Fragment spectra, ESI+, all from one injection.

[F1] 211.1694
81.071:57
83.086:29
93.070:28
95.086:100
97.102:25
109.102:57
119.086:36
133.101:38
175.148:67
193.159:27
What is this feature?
Probably FA 13:1;O, C13H24O3, as [M+H-H2O]+. Confidence 0.72. RT 9.4 min.
Annotated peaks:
193.159 = C13H21O+ loss of H2O
175.148 = C13H19+ loss of 2 H2O
133.101 = C10H13+ loss of C3H10O2
109.102 = C8H13+ loss of C5H10O2
97.102 = C7H13+ loss of C6H10O2
95.086 = C7H11+ loss of C6H12O2
93.070 = C7H9+ loss of C6H14O2
83.086 = C6H11+ loss of C7H12O2
81.071 = C6H9+ loss of C7H14O2

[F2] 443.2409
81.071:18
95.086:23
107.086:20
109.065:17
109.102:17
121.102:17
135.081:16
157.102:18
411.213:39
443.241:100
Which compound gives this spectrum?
Small ions: 157.102 C12H13+, 135.081 C9H11O+, 121.102 C9H13+, 109.102 C8H13+, 109.065 C7H9O+, 107.086 C8H11+, 95.086 C7H11+, 81.071 C6H9+. Formula: undetermined. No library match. RT 10.5 min.

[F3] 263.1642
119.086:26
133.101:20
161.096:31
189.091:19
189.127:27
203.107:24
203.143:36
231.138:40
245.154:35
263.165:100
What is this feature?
Ion formula C16H23O3+; adduct and structure open. Confidence 1.00. RT 9.9 min.
Annotated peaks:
263.165 = C16H23O3+ precursor
245.154 = C16H21O2+ loss of H2O
203.143 = C14H19O+ loss of C2H4O2
203.107 = C13H15O2+ loss of C3H8O
189.127 = C13H17O+ loss of C3H6O2
189.091 = C12H13O2+ loss of C4H10O
161.096 = C11H13O+ loss of C5H10O2
133.101 = C10H13+ loss of C6H10O3
119.086 = C9H11+ loss of C7H12O3

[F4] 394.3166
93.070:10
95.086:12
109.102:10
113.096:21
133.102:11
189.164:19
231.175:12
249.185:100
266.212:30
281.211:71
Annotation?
Small ions: 133.102 C10H13+, 113.096 C7H13O+, 109.102 C8H13+, 95.086 C7H11+, 93.070 C7H9+. Ranked ion formulas (unconfirmed): C20H44NO6+ (score 0.25, explains 69%). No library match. RT 10.7 min.

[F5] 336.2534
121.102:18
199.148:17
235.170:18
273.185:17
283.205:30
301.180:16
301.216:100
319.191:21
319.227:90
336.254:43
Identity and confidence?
Ion C20H34NO3+, likely [M+NH4]+ of C20H30O3; structure open. RT 9.7 min.

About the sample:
Source given for the study: environmental samples
Mass spectrometer: Q Exactive
Extract: solid-phase extraction, PPL cartridge
Setting: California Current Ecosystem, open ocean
Material: seawater dissolved organic matter
Title: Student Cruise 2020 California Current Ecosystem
